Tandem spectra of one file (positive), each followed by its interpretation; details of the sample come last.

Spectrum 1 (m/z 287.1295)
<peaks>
287.1297 [100] precursor
144.0687 [54] C9H8N2+•
143.0609 [4] C9H7N2+
145.0717 [4]
270.1033 [3] C18H12N3+ (NH3 lost)
193.9525 [3]
258.1115 [2]
257.1075 [2]
</peaks>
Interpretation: Best ion formula, uncertain: C18H15N4+. It comes off at 8.4 min.

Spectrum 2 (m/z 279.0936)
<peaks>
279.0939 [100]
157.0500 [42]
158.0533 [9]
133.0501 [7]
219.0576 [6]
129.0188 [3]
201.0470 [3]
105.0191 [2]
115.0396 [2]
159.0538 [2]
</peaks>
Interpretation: Best ion formula, uncertain: C18H16OP+. It comes off at 7.9 min.

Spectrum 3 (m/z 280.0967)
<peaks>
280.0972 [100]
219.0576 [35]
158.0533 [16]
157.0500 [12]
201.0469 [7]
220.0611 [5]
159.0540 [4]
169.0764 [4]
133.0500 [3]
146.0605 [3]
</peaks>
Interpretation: Best ion formula, uncertain: C18H16OP+. The selected precursor is its M+1 isotope peak. It comes off at 8.9 min.

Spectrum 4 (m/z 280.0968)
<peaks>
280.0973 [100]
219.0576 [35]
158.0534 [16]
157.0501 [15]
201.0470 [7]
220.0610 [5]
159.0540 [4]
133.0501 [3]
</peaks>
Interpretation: Best ion formula, uncertain: C18H16OP+. The selected precursor is its M+1 isotope peak. It comes off at 8.3 min.

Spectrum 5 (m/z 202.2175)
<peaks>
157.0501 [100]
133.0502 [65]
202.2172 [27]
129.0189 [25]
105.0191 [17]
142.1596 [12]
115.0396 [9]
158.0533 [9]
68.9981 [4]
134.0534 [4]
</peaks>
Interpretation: Best ion formula, uncertain: C12H28NO+. The call may need more than this one scan. Some main peaks are unassigned, so the spectrum may be mixed. It comes off at 8.5 min.

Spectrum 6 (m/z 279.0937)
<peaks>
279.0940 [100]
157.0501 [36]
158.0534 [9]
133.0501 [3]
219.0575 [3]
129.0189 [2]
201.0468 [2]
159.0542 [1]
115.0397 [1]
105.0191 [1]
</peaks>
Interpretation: Best ion formula, uncertain: C18H16OP+. It comes off at 8.5 min.

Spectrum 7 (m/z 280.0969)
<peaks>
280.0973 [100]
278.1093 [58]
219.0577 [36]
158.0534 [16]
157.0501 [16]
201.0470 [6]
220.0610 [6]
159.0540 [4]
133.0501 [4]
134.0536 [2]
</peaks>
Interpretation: Best ion formula, uncertain: C18H16OP+. The selected precursor is its M+1 isotope peak. It comes off at 8.1 min.

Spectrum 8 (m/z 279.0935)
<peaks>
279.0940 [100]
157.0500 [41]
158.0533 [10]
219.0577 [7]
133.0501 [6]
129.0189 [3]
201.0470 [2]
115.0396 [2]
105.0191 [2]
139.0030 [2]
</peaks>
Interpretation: Best ion formula, uncertain: C18H16OP+. It comes off at 7.6 min.

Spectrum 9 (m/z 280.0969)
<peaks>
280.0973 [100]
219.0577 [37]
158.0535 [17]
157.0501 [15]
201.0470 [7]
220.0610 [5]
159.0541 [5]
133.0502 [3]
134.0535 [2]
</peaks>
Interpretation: Best ion formula, uncertain: C18H16OP+. The selected precursor is its M+1 isotope peak. It comes off at 8.5 min.

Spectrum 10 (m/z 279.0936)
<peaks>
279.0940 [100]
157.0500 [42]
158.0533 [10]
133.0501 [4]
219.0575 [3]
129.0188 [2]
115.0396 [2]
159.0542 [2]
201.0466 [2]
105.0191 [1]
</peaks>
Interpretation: Best ion formula, uncertain: C18H16OP+. It comes off at 8.3 min.

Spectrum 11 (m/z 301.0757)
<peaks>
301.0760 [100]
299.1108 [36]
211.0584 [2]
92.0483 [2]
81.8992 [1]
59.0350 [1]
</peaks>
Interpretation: Best ion formula, uncertain: C18H15NaOP+. This ion alone may not settle the call. It comes off at 9.1 min.

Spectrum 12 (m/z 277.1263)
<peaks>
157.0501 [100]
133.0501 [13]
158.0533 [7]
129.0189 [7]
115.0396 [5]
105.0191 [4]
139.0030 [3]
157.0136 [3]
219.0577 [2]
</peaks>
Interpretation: Tentative formulas, best first: C10H22NaO7+ (score 0.64, explains 70%). The first would be C10H22O7 as [M+Na]+. Assuming C10H22NaO7+: main product ions: 115.0396 C5H7O3+, 105.0191 C3H5O4+. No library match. It comes off at 8.2 min.

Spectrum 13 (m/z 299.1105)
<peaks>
299.1108 [100] precursor
211.0585 [5] C8H12NaO5+ (C4H8O2 lost)
271.0800 [3] C10H16NaO7+ (C2H4 lost)
225.0736 [3] C9H14NaO5+ (C3H6O2 lost)
92.0484 [1]
58.0662 [1]
74.9488 [1]
137.9826 [1]
198.9626 [1]
66.0440 [1]
</peaks>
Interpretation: Likely Triethyl citrate, CCOC(=O)CC(O)(CC(=O)OCC)C(=O)OCC (C12H20O7, [M+Na]+). Class: Carboxylic acids and derivatives. It comes off at 9.1 min.
Structure candidates for C12H20O7 [M+Na]+, most likely first: Triethyl citrate, CCOC(=O)CC(O)(CC(=O)OCC)C(=O)OCC (0.89); other (0.11)

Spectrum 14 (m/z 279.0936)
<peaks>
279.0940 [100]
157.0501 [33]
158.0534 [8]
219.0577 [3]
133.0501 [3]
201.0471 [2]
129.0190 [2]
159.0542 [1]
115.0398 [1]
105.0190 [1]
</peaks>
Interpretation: Best ion formula, uncertain: C18H16OP+. It comes off at 8.7 min.

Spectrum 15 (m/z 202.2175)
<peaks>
202.2173 [100] precursor
142.1598 [52] C9H20N+ (C3H8O lost)
157.0500 [22]
133.0501 [13]
129.0188 [6]
143.1628 [4]
105.0191 [4]
184.2066 [3] C12H26N+ (H2O lost)
115.0396 [3]
146.1545 [2] C8H20NO+ (C4H8 lost)
</peaks>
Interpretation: Likely formula C12H27NO ([M+H]+, ion C12H28NO+). A better scan would help confirm this. It comes off at 8.2 min.
Structure candidates for C12H27NO [M+H]+, most likely first: 4-(dibutylamino)butan-2-ol, CCCCN(CCCC)CCC(C)O (in silico) (0.12); 1-(dibutylamino)butan-2-ol, CCCCN(CCCC)CC(O)CC (0.04); other (0.84)

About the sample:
Sample origin: Homo sapiens
Acquired on: Q Exactive
Study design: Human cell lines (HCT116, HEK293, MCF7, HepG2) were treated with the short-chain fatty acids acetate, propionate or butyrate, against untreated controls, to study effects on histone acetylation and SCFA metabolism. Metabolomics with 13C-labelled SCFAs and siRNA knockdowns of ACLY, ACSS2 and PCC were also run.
This injection: material: cultured cells
Dataset: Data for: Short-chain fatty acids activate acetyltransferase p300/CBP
